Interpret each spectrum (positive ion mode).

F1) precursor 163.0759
163.0764:10000 <C10H11O2+ (precursor)>;105.0340:4763 <C7H5O+ (loss of C3H6O)>;117.0778:684;104.9878:648;138.9804:575;106.0353:566;
119.0523:538;118.0911:520;77.0370:465;93.1205:447;104.9369:429;107.0493:328 <C7H7O+ (loss of C3H4O)>
Assignment: Ion C10H11O2+, likely [M+H]+ of C10H10O2; structure open. RT 5.9 min.
Structure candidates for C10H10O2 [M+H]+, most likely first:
Benzoylacetone, CC(=O)CC(=O)c1ccccc1 0.39
1-(7-methoxycyclohepta-1,3,4,6-tetraen-1-yl)ethanone, COC1=CC=C=CC=C1C(C)=O 0.14
3-methyl-2,4-benzodioxepine, CC1OC=c2ccccc2=CO1 0.13
Allyl benzoate, C=CCOC(=O)c1ccccc1 0.09
none of these 0.25

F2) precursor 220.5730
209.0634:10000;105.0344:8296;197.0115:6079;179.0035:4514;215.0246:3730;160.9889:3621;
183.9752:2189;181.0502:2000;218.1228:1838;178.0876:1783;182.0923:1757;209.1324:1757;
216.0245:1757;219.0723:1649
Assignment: No annotation. RT 6.1 min.

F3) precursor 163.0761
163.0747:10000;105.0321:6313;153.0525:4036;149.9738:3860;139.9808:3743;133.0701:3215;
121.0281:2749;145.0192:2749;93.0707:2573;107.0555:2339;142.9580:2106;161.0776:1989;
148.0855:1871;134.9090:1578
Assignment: Best ion formula, uncertain: C10H11O2+. This scan alone may not settle the call. RT 5.0 min.

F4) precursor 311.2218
293.2120:10000 <C18H29O3+ (loss of H2O)>;149.0597:5088 <C9H9O2+ (loss of C9H22O2)>;169.1243:1984;295.2245:1757;311.2216:1508 <C18H31O4+ (precursor)>;294.2155:1486;
135.1167:952 <C10H15+ (loss of C8H16O4)>;159.1178:915 <C12H15+ (loss of C6H16O4)>;275.2026:893 <C18H27O2+ (loss of 2 H2O)>;99.0810:864 <C6H11O+>;93.0693:849 <C7H9+>;292.2072:827;
276.2055:812;149.1002:805
Assignment: Ion C18H31O4+, likely [M+H]+ of C18H30O4; structure open. RT 5.6 min.

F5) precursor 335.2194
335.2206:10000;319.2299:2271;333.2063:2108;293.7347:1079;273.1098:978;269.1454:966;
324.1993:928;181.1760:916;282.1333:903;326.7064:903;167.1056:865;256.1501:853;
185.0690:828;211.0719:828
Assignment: Best ion formula, uncertain: C18H32NaO4+. Another ion of the same compound would help confirm this. RT 5.1 min.

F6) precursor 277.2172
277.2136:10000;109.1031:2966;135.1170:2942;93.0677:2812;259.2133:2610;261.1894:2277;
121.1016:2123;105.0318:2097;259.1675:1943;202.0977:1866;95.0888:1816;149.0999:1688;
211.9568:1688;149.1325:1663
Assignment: Best ion formula, uncertain: C18H29O2+. Much of the strong signal is not assigned to this ion. RT 5.7 min.

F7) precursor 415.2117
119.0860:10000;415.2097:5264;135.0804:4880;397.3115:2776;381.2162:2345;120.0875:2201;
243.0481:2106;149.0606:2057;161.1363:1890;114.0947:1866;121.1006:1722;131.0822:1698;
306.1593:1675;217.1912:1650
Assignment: [M+H]+ of C24H30O6; a weak lead is Dimethyldibenzylidene sorbitol, Cc1ccc(C2OC3COC(c4ccc(C)c(C)c4)OC3C(C(O)CO)O2)cc1C or something close to it. RT 5.4 min.

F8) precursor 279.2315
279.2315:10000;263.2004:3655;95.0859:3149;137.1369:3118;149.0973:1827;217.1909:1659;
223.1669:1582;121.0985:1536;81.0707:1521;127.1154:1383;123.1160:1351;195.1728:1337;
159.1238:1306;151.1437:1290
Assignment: Best ion formula, uncertain: C18H31O2+. RT 5.9 min.

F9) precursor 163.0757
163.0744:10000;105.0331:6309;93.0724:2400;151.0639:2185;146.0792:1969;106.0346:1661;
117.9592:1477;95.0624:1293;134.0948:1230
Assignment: Ion C10H11O2+, likely [M+H]+ of C10H10O2; structure open. RT 6.0 min.

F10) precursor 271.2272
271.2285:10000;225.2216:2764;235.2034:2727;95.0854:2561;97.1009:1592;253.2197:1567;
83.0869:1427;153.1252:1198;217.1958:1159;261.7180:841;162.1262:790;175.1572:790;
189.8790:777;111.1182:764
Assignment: Composition C16H31O3+; not identified further. RT 6.0 min.

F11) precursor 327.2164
291.1922:10000;193.1231:6416 <C12H17O2+ (loss of C6H14O3)>;309.2079:5576 <C18H29O4+ (loss of H2O)>;311.2221:4202;293.2112:4099;263.2025:4077 <C17H27O2+ (loss of CH2O2 + H2O)>;
155.1047:3792;292.2019:3381;105.0724:3135;109.1034:3054;97.1023:3032 <C7H13+>;275.2031:2888;
310.2112:2827;121.0991:2747
Assignment: Best ion formula, uncertain: C18H31O5+. RT 5.1 min.

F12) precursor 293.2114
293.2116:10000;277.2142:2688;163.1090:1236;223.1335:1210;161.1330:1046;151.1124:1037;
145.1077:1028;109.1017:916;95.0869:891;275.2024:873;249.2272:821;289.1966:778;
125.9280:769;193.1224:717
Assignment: Best ion formula, uncertain: C18H29O3+. RT 5.6 min.

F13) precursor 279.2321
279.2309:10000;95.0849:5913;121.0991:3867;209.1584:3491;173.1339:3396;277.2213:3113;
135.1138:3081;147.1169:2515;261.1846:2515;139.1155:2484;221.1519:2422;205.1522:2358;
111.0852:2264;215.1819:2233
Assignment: Best ion formula, uncertain: C18H31O2+. Much of the strong signal is not assigned to this ion. RT 5.9 min.

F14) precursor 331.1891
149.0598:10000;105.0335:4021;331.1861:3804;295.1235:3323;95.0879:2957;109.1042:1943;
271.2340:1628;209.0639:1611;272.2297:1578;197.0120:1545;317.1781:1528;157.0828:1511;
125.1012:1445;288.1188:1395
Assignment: Composition C18H28NaO4+; not identified further. Another ion of the same compound would help confirm this. Much of the strong signal is not assigned to this ion. RT 6.0 min.

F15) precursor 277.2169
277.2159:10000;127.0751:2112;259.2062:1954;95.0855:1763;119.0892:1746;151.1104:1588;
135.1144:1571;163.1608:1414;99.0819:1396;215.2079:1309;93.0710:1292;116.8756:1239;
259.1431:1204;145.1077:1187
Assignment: Best ion formula, uncertain: C18H29O2+. RT 5.4 min.

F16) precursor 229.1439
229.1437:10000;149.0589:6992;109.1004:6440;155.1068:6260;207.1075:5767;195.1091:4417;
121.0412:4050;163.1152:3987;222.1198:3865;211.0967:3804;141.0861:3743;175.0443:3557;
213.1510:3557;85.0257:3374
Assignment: Best ion formula, uncertain: C12H21O4+. Much of the strong signal is not assigned to this ion. RT 5.2 min.

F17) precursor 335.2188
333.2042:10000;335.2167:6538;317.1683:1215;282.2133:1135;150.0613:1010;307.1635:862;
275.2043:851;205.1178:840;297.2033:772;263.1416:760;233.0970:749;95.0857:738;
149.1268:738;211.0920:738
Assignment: Ranked ion formulas (unconfirmed): C15H31N2O6+, score 0.09. Fragments with one fitting formula: 95.0857 C7H11+. RT 5.0 min.

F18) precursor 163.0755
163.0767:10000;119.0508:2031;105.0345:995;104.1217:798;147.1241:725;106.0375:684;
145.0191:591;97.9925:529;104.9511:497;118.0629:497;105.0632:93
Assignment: Ion C10H11O2+, likely [M+H]+ of C10H10O2; structure open. RT 5.8 min.

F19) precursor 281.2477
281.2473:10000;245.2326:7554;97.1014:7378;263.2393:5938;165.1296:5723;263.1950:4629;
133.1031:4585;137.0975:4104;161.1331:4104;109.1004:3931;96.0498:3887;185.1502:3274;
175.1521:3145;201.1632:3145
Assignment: Best ion formula, uncertain: C18H33O2+. Much of the strong signal is not assigned to this ion. RT 5.6 min.

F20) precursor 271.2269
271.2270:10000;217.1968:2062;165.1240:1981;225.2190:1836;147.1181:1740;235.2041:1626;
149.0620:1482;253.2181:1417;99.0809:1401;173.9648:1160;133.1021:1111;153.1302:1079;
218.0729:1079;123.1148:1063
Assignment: Best ion formula, uncertain: C16H31O3+. RT 6.1 min.

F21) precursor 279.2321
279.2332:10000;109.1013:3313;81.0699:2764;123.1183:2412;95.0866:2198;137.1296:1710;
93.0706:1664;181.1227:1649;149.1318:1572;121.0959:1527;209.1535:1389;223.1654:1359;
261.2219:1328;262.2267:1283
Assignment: Composition C18H31O2+; not identified further. RT 5.9 min.

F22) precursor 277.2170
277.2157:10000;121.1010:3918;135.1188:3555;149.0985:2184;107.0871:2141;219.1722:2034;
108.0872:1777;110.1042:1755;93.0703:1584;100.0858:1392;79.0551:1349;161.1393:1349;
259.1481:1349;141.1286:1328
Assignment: Best ion formula, uncertain: C18H29O2+. Much of the strong signal is not assigned to this ion. RT 5.7 min.

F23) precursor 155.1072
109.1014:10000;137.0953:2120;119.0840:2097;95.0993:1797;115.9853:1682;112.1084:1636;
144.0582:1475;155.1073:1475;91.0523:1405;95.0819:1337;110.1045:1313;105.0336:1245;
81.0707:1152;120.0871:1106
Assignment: Ion C9H15O2+, likely [M+H]+ of C9H14O2; structure open. RT 5.4 min.

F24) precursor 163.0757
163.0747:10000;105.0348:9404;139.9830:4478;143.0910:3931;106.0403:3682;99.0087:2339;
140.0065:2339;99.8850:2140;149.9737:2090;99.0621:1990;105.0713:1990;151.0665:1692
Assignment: Ion C10H11O2+, likely [M+H]+ of C10H10O2; structure open. RT 5.1 min.

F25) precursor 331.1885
149.0601:10000 <C9H9O2+ (loss of C9H19NaO2)>;331.1885:8667 <C18H28NaO4+ (precursor)>;163.0754:5845 <C10H11O2+ (loss of C8H17NaO2)>;150.0623:1754;105.0326:1630;164.0815:1415;
271.2229:1316;255.1691:823;119.0493:797 <C8H7O+>;165.0562:725 <C9H9O3+ (loss of C9H19NaO)>;149.0931:671 <C8H14NaO+ (loss of C10H14O3)>;163.1481:662 <C12H19+ (loss of C6H9NaO4)>;
294.2128:662;289.1671:645
Assignment: A weak lead: FA 18:4;O2, C18H28O4, [M+Na]+. Another ion of the same compound would help confirm this. RT 6.0 min.

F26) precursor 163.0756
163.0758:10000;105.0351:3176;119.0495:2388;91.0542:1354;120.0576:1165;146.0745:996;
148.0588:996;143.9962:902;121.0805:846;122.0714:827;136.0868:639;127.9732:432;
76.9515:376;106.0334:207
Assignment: Ion C10H11O2+, likely [M+H]+ of C10H10O2; structure open. RT 5.8 min.

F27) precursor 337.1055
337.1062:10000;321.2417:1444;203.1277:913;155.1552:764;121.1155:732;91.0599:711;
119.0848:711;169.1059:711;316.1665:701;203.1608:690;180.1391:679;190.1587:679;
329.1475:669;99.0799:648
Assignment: Best ion formula, uncertain: C18H18NaO5+. Another ion of the same compound would help confirm this. RT 6.1 min.

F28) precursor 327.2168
275.2031:10000;293.2122:5605;207.1383:4502 <C13H19O2+ (loss of C5H12O3)>;95.0849:3599 <C7H11+>;139.1113:3584 <C9H15O+ (loss of C9H16O4)>;125.0949:3401 <C8H13O+>;
109.0998:3308 <C8H13+>;311.2228:2939;225.1479:2864 <C13H21O3+ (loss of C5H10O2)>;291.1947:2419 <C18H27O3+ (loss of 2 H2O)>;327.2156:2389 <C18H31O5+ (precursor)>;310.2119:2358;
223.1334:2312 <C13H19O3+ (loss of C5H12O2)>;105.0701:2129 <C8H9+>
Assignment: Best ion formula, uncertain: C18H31O5+. RT 5.2 min.

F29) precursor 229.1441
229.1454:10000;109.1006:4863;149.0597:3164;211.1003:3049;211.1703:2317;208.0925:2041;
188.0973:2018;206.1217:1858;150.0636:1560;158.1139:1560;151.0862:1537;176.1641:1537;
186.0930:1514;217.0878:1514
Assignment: Best ion formula, uncertain: C12H21O4+. This scan alone may not settle the call. Much of the strong signal is not assigned to this ion. RT 5.0 min.

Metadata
Species: Homo sapiens
Instrument: maXis (Bruker Daltonics maXis series)
Preparation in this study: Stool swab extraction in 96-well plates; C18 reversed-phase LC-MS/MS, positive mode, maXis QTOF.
Study design: Human stool samples were profiled to compare high and low biomass swab and extraction approaches by LC-MS/MS. Runs include a dilution series of a stool sample and plate-based swab extractions.
Material: human stool
Study: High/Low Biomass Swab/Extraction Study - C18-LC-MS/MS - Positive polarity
